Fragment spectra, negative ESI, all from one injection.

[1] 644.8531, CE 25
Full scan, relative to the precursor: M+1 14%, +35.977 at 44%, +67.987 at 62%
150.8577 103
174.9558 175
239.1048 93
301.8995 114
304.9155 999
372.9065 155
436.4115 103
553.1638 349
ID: Likely inorganic or metal-containing ion. (p = 0.80). Observed at 156 s.

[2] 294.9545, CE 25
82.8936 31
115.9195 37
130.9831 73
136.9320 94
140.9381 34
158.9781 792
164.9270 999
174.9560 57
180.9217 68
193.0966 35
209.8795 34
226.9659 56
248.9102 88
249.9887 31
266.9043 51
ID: Likely inorganic or metal-containing ion. (p = 0.80) The spectrum may be mixed. Observed at 158 s.

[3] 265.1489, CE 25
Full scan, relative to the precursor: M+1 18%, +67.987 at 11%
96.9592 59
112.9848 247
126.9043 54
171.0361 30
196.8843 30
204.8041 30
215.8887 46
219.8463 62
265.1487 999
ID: Likely inorganic or metal-containing ion. (p = 0.80). Observed at 154 s.

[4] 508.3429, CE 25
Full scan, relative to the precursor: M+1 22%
174.9559 78
216.1729 20
224.0699 94 C7H15NO5P-
283.2652 999 C18H35O2-
304.9150 228
508.3425 232 C25H51NO7P- (precursor)
ID: Likely formula C25H52NO7P ([M-H]-, ion C25H51NO7P-). Class: Glycerophospholipids. (p = 0.99). Observed at 156 s.
Candidates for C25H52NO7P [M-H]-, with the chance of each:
- CCCCCCCCCCCCCCCCCC(=O)OCC(O)COP(=O)(O)OCCN(C)C, p=19%
- CCCCCCCCCCCCCCCCCC(=O)OC(CO)COP(=O)(O)OCCN(C)C, p=3%
- something else, p=78%

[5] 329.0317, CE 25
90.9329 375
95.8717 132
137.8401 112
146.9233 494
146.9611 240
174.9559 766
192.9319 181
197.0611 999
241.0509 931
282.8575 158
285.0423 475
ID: Likely formula C16H10O8 ([M-H]-, ion C16H9O8-). Some main peaks are unassigned, so the spectrum may be mixed. Observed at 157 s.

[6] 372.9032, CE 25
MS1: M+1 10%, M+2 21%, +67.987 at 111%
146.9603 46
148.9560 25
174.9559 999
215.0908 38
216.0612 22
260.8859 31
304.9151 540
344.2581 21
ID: Likely inorganic or metal-containing ion. (p = 0.80). Observed at 157 s.

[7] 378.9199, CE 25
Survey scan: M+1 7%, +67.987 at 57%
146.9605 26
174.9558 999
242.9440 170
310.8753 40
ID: Likely inorganic or metal-containing ion. (p = 0.80). Observed at 153 s.

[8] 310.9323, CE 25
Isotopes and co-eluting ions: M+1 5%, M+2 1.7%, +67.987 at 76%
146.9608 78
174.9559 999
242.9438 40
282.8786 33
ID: Likely inorganic or metal-containing ion. (p = 0.80). Observed at 153 s.

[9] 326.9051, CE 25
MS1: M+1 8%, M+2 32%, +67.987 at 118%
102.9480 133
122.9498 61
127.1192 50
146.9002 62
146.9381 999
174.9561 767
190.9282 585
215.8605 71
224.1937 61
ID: Likely inorganic or metal-containing ion. (p = 0.80). Observed at 154 s.

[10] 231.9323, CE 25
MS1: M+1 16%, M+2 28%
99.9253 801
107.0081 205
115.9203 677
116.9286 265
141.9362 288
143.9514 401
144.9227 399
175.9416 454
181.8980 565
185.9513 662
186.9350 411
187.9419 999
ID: Likely inorganic or metal-containing ion. (p = 0.80). Observed at 157 s.

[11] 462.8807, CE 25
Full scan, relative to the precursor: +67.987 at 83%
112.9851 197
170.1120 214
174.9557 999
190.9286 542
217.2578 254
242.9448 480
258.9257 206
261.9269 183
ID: Likely inorganic or metal-containing ion. (p = 0.80). Observed at 155 s.

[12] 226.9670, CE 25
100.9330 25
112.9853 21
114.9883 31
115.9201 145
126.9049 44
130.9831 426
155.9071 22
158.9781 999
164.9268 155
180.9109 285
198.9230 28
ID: Likely inorganic or metal-containing ion. (p = 0.80) The spectrum may be mixed. Observed at 157 s.

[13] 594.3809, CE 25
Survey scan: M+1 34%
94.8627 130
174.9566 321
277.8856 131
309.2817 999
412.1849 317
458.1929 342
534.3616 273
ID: Ion formula probably C29H57NO9P-. A better scan would help confirm this. Observed at 155 s.

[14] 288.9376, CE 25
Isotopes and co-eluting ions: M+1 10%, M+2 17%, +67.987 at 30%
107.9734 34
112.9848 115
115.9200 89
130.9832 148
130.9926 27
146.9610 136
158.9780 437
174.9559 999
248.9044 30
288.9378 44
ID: Likely inorganic or metal-containing ion. (p = 0.80). Observed at 154 s.

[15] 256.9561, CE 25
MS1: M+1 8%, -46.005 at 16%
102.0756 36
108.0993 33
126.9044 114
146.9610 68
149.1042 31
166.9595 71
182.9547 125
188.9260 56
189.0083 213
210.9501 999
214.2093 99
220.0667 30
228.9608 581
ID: Likely inorganic or metal-containing ion. (p = 0.80). Observed at 156 s.

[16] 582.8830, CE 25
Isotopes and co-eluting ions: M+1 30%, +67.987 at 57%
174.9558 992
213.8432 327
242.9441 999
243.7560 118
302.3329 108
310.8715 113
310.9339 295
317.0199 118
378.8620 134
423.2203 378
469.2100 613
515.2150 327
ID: Likely inorganic or metal-containing ion. (p = 0.80). Observed at 155 s.

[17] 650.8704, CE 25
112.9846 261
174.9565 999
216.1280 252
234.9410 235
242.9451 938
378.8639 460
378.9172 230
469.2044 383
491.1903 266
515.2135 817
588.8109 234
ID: Likely inorganic or metal-containing ion. (p = 0.65) The spectrum may be mixed. Observed at 158 s.

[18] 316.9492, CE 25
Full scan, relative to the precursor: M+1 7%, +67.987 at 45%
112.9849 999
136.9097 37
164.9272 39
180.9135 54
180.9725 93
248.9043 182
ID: Likely inorganic or metal-containing ion. (p = 0.80). Observed at 155 s.

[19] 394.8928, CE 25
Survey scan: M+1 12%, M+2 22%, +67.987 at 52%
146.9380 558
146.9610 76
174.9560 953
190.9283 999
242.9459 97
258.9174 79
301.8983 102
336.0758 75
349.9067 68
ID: Likely inorganic or metal-containing ion. (p = 0.80). Observed at 157 s.

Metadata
Species: Homo sapiens
Acquired on: ABI Sciex 6600 TripleTOF
Genotype: wild type
Strain: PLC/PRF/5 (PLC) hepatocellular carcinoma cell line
Material: Cultured cells
Run details: chromatography: HILIC; ACQUITY UPLC BEH Amide (100 x 2.1mm,1.7um)
Data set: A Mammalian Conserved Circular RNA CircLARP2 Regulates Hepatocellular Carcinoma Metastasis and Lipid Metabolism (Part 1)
